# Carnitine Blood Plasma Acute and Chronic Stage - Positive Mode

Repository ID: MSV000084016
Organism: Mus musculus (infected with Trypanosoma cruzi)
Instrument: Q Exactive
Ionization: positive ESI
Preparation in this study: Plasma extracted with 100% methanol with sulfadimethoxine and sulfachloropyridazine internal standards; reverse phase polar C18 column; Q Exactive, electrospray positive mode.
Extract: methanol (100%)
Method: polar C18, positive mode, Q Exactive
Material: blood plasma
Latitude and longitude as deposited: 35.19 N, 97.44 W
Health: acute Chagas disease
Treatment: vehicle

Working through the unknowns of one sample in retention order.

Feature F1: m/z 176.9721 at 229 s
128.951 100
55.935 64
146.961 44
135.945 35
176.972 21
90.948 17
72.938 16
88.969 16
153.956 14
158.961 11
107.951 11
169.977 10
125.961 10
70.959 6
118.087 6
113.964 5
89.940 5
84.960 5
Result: Likely inorganic or metal-containing ion. (p = 0.80)

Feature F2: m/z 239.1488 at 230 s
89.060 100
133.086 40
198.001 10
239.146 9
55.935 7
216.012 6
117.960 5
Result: [M+H]+ of C10H22O6, probably pentaethylene glycol, OCCOCCOCCOCCOCCO. (p = 0.81).
Possible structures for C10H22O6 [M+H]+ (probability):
0.81 pentaethylene glycol, OCCOCCOCCOCCOCCO
0.19 none of these
Peak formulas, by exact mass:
133.086 = C6H13O3+ from *CCOCCOCCO
89.060 = C4H9O2+ from *CCOCCO

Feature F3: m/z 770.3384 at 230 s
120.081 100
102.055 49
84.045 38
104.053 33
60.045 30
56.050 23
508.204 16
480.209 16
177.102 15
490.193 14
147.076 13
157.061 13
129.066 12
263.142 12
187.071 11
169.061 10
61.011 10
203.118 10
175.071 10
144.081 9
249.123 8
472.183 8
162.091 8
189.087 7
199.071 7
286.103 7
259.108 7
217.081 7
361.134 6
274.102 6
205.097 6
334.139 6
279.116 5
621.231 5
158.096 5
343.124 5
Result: By mass alone: 169.061 C7H9N2O3+, 157.061 C6H9N2O3+, 147.076 C5H11N2O3+, 144.081 C10H10N+, 129.066 C5H9N2O2+, 120.081 C8H10N+, 102.055 C4H8NO2+, 84.045 C4H6NO+, 60.045 C2H6NO+, 56.050 C3H6N+. Often a marker: 120.081 (phenylalanine immonium), 84.045 (glutamate or glutamine fragment); isomers are possible.

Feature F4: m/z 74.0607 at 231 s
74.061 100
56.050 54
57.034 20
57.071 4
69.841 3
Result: Tentative composition C3H8NO+. (p = 0.89).
Possible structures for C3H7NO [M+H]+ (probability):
0.15 2-aminoprop-2-en-1-ol, C=C(N)CO
0.11 N-Methylacetamide, CNC(C)=O
0.09 Propanamide, CCC(N)=O
0.08 3-aminoprop-2-en-1-ol, NC=CCO
0.07 Aminoacetone, CC(=O)CN
0.50 none of these
Peak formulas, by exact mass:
74.061 = precursor
57.034 = C3H5O+ (loss of NH3)
56.050 = C3H6N+ (loss of H2O)

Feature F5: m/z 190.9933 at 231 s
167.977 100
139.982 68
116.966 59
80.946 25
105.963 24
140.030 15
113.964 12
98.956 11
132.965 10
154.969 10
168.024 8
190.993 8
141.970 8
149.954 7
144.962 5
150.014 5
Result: Likely inorganic or metal-containing ion. (p = 0.80)

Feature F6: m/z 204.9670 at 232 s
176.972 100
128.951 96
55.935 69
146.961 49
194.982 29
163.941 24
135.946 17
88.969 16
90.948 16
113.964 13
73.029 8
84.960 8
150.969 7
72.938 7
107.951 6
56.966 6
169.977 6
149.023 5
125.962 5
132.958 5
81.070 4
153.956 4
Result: Likely inorganic or metal-containing ion. (p = 0.80)

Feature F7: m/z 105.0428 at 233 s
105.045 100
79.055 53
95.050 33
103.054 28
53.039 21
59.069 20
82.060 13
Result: Tentative composition C4H6N2Na+. Another ion of the same compound would help confirm this.

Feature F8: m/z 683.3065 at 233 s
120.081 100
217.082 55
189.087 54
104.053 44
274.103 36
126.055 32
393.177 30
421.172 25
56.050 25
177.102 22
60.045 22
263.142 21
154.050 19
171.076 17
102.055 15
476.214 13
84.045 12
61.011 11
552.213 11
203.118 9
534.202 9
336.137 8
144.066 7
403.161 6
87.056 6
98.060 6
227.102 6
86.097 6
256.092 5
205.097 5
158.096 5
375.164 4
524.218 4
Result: By mass alone: 171.076 C7H11N2O3+, 144.066 C6H10NO3+, 120.081 C8H10N+, 102.055 C4H8NO2+, 87.056 C3H7N2O+, 86.097 C5H12N+, 84.045 C4H6NO+, 60.045 C2H6NO+, 56.050 C3H6N+. Often a marker: 120.081 (phenylalanine immonium); isomers are possible.
